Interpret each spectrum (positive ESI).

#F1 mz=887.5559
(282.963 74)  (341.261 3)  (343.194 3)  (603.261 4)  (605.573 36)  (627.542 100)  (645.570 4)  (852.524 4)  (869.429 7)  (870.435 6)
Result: Tentatively the lipid PI 38:4 (C47H83O13P, [M+H]+). This scan alone may not settle the call. Elutes at 11.5 min.

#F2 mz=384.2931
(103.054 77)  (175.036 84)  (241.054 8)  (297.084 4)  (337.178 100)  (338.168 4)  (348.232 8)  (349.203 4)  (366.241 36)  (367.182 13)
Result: Composition C18H42NO7+; not identified further. This scan alone may not settle the call. Some main peaks are unassigned, so the spectrum may be mixed. Elutes at 11.5 min.

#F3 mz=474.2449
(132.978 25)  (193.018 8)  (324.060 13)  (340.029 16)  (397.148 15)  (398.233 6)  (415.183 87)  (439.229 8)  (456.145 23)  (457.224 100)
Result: Tentative composition C26H36NO7+. This scan alone may not settle the call. Some main peaks are unassigned, so the spectrum may be mixed. Elutes at 11.6 min.

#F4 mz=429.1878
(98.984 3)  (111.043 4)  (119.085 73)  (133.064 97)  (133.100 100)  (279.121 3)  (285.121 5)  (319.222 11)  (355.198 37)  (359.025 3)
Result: Fragments: 133.100 C10H13+, 133.064 C9H9O+, 119.085 C9H11+. Tentative composition C24H29O7+. Elutes at 11.6 min.

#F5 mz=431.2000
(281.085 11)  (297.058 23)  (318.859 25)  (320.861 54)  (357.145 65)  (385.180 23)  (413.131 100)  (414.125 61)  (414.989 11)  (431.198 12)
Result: Tentative composition C22H32NaO7+. This scan alone may not settle the call. Some main peaks are unassigned, so the spectrum may be mixed. Elutes at 11.6 min.

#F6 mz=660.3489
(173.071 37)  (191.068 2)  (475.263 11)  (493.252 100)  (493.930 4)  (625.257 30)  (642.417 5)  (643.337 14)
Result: Likely CC(C)(c1ccc(OCC(O)CO)cc1)c1ccc(OCC(O)COc2ccc(C(C)(C)c3ccc(OCC4CO4)cc3)cc2)cc1 (C39H46O8, [M+NH4]+). Class: Benzene and substituted derivatives. This scan alone may not settle the call. Elutes at 11.6 min.
Candidates for C39H46O8 [M+NH4]+, with the chance of each: CC(C)(c1ccc(OCC(O)CO)cc1)c1ccc(OCC(O)COc2ccc(C(C)(C)c3ccc(OCC4CO4)cc3)cc2)cc1 0.72 | other 0.28

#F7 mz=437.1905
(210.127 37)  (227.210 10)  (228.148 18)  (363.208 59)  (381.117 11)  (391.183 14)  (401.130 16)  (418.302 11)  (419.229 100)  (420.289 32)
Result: Neutral losses: CH2O2 to 391.183. Tentative composition C24H30NaO6+. This scan alone may not settle the call. Elutes at 11.7 min.

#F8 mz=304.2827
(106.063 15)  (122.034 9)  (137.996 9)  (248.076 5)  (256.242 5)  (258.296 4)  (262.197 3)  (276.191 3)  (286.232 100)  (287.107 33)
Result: Tentative composition C17H38NO3+. This scan alone may not settle the call. Some main peaks are unassigned, so the spectrum may be mixed. Elutes at 11.7 min.

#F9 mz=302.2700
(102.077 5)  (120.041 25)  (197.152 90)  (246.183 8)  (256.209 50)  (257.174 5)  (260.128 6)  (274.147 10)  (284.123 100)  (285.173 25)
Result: Tentative composition C17H36NO3+. This scan alone may not settle the call. Some main peaks are unassigned, so the spectrum may be mixed. Elutes at 11.8 min.

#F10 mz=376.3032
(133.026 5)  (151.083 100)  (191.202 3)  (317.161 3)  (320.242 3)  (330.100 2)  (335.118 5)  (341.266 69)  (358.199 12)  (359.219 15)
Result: Neutral losses: H2O + NH3 to 341.266. Tentative composition C20H42NO5+. This scan alone may not settle the call. Elutes at 11.8 min.

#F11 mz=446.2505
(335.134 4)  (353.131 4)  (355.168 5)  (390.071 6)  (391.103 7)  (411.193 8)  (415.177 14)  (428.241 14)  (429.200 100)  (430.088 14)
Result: Neutral losses: H2O to 428.241. Tentative composition C25H36NO6+. This scan alone may not settle the call. Some main peaks are unassigned, so the spectrum may be mixed. Elutes at 11.8 min.

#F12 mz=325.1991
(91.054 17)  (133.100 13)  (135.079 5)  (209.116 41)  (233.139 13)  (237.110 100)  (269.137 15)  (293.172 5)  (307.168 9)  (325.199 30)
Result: Neutral losses: C4H8 to 269.137. Tentative composition C18H29O5+. This scan alone may not settle the call. Elutes at 11.9 min.

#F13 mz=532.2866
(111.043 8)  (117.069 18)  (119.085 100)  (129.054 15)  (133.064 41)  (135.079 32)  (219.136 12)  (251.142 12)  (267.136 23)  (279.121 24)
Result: Candidate ion formulas, none certain: C29H42NO8+ (score 0.14, explains 100%). Elutes at 11.9 min.

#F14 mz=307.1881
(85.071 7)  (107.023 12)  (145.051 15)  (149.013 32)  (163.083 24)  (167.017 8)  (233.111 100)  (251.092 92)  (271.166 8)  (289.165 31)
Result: Tentative composition C18H27O4+. This scan alone may not settle the call. Some main peaks are unassigned, so the spectrum may be mixed. Elutes at 12.1 min.

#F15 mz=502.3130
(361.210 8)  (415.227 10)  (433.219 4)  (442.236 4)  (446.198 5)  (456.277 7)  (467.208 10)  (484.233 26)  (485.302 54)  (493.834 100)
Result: Tentative composition C29H44NO6+. This scan alone may not settle the call. Some main peaks are unassigned, so the spectrum may be mixed. Elutes at 12.2 min.

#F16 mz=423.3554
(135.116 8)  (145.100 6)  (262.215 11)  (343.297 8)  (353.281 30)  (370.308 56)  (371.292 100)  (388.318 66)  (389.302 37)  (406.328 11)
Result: Neutral losses: NH3 to 406.328, H2O + NH3 to 388.318. Candidate ion formulas, none certain: C25H47N2O3+ (score 0.88, explains 75%). If right, neutral C25H46N2O3, [M+H]+. Under C25H47N2O3+: main product ions: 388.318 C25H42NO2+, 370.308 C25H40NO+, 353.281 C20H37N2O3+, 262.215 C17H28NO+. Elutes at 12.2 min.

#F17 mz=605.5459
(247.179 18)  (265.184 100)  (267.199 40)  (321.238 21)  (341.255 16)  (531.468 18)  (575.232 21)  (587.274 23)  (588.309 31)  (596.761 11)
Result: Composition C39H73O4+; not identified further. This scan alone may not settle the call. Elutes at 12.3 min.

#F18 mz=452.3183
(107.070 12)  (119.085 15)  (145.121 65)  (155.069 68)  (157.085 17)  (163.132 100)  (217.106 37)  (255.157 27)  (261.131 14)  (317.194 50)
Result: Fragments: 163.132 C8H19O3+, 155.069 C8H11O3+, 145.121 C8H17O2+. Likely Bis[2-(2-butoxyethoxy)ethyl] hexandioate, CCCCOCCOCCOC(=O)CCCCC(=O)OCCOCCOCCCC (C22H42O8, [M+NH4]+). Elutes at 12.3 min.
Candidates for C22H42O8 [M+NH4]+, with the chance of each: Bis[2-(2-butoxyethoxy)ethyl] hexandioate, CCCCOCCOCCOC(=O)CCCCC(=O)OCCOCCOCCCC 0.72 | bis[2-[2-(2-methylpropoxy)ethoxy]ethyl] hexanedioate, CC(C)COCCOCCOC(=O)CCCCC(=O)OCCOCCOCC(C)C 0.07 | bis[2-(2-butoxyethoxy)ethyl] 3-methylpentanedioate, CCCCOCCOCCOC(=O)CC(C)CC(=O)OCCOCCOCCCC 0.03 | other 0.18

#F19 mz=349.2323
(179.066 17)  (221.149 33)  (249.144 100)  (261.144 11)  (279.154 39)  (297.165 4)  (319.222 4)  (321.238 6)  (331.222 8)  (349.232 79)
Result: Candidate ion formulas, none certain: C16H33N2O6+ (score 0.87, explains 95%). If right, neutral C16H32N2O6, [M+H]+. Under C16H33N2O6+: main product ions: 279.154 C11H23N2O6+, 249.144 C10H21N2O5+. Elutes at 12.4 min.

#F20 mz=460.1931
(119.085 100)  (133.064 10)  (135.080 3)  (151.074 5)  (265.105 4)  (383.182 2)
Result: Candidate ion formulas, none certain: C24H30NO8+ (score 0.27, explains 100%). Elutes at 12.4 min.

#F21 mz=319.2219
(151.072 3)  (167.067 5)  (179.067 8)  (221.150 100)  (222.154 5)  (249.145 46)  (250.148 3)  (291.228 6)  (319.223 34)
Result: Likely formula C18H32O3 ([M+Na]+, ion C18H32NaO3+). This scan alone may not settle the call. Elutes at 12.4 min.

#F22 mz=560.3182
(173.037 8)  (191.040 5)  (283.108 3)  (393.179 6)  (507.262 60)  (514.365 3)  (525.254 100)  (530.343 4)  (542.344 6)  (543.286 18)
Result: Tentative composition C31H46NO8+. This scan alone may not settle the call. Some main peaks are unassigned, so the spectrum may be mixed. Elutes at 12.5 min.

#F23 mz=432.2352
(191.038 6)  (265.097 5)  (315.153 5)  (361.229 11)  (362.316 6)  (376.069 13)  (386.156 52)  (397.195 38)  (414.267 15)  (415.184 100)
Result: Neutral losses: H2O + NH3 to 397.195. Composition C24H34NO6+; not identified further. This scan alone may not settle the call. Some main peaks are unassigned, so the spectrum may be mixed. Elutes at 12.6 min.

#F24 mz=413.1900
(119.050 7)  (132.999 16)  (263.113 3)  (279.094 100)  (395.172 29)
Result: Tentative composition C22H30NaO6+. This scan alone may not settle the call. Some main peaks are unassigned, so the spectrum may be mixed. Elutes at 12.6 min.

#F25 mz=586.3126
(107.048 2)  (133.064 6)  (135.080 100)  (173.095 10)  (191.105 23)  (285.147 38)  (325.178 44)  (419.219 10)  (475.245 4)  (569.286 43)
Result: Neutral losses: NH3 to 569.286. Fragment formulas: 569.286 C36H41O6+, 325.178 C21H25O3+, 285.147 C18H21O3+, 135.080 C9H11O+. Tentatively CC(C)(c1ccc(O)cc1)c1ccc(OCC(O)COc2ccc(C(C)(C)c3ccc(OCC4CO4)cc3)cc2)cc1 or a related isomer (C36H40O6, [M+NH4]+). Class: Benzene and substituted derivatives. Elutes at 12.7 min.
Candidates for C36H40O6 [M+NH4]+, with the chance of each: CC(C)(c1ccc(O)cc1)c1ccc(OCC(O)COc2ccc(C(C)(C)c3ccc(OCC4CO4)cc3)cc2)cc1 0.22 | CC1(C)c2ccc(cc2)OCC(O)COc2ccc(cc2)C(C)(C)c2ccc(cc2)OCC(O)COc2ccc1cc2 0.22 | other 0.56

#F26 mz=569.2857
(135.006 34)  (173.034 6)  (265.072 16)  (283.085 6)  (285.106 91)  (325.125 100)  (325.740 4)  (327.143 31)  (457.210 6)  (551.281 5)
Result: Tentative composition C36H41O6+. This scan alone may not settle the call. Elutes at 12.7 min.

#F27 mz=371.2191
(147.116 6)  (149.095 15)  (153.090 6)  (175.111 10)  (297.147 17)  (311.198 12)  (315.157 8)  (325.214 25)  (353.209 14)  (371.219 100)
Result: Neutral losses: H2O to 353.209, CH2O2 to 325.214, C4H8 to 315.157, C2H4O2 to 311.198. Fragments: 353.209 C23H29O3+, 325.214 C22H29O2+, 311.198 C21H27O2+, 297.147 C19H21O3+, 175.111 C12H15O+, 149.095 C10H13O+. Likely formula C23H30O4 ([M+H]+, ion C23H31O4+). Elutes at 12.7 min.

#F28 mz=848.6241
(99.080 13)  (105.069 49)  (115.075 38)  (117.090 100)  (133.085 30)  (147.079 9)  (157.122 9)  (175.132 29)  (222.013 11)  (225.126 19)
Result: Likely CC(O)COC(C)COC(C)COC(C)COC(C)COC(C)COC(C)COC(C)COC(C)COC(C)COC(C)COC(C)COC(C)COC(C)CO (C42H86O15, [M+NH4]+). Class: Organooxygen compounds. Elutes at 12.7 min.
Candidates for C42H86O15 [M+NH4]+, with the chance of each: CC(O)COC(C)COC(C)COC(C)COC(C)COC(C)COC(C)COC(C)COC(C)COC(C)COC(C)COC(C)COC(C)COC(C)CO 0.71 | OCCCOCCCOCCCOCCCOCCCOCCCOCCCOCCCOCCCOCCCOCCCOCCCOCCCOCCCO 0.05 | other 0.24

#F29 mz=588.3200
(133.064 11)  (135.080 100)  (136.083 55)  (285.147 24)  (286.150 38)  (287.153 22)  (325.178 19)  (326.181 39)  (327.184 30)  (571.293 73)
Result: Neutral losses: NH3 to 571.293. Candidate ion formulas, none certain: C31H46N3O8+ (score 0.15, explains 97%). Elutes at 12.8 min.

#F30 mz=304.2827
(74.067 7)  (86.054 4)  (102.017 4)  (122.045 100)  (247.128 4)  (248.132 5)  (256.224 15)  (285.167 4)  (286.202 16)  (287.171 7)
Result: Tentative composition C17H38NO3+. This scan alone may not settle the call. Some main peaks are unassigned, so the spectrum may be mixed. Elutes at 12.8 min.

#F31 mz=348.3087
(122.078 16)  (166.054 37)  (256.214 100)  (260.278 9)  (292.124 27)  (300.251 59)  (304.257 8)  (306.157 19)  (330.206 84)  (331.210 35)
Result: Composition C19H42NO4+; not identified further. This scan alone may not settle the call. Elutes at 12.9 min.

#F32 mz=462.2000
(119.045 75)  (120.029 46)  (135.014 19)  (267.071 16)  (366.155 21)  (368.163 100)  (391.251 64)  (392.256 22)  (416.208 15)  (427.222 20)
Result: Tentative composition C26H28N3O5+. This scan alone may not settle the call. Elutes at 12.9 min.

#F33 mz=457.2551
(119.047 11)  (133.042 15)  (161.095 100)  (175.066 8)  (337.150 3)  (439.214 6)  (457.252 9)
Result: Tentative composition C27H37O6+. This scan alone may not settle the call. Elutes at 13.0 min.

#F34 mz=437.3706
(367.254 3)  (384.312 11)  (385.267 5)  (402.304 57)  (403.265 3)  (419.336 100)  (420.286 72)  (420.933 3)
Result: Tentative composition C26H49N2O3+. This scan alone may not settle the call. Some main peaks are unassigned, so the spectrum may be mixed. Elutes at 13.1 min.

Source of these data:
Sample origin: Homo sapiens
Acquired on: LTQ Orbitrap Velos
Preparation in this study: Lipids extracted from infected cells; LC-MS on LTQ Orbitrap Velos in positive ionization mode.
Sample: material: cells; method: lipidomics, positive ionization, LTQ Orbitrap Velos; treatment: icSARS-CoV delta ORF6 mutant infection; time: 72 h post-infection; strain: 2B4; dose: MOI 5
Title: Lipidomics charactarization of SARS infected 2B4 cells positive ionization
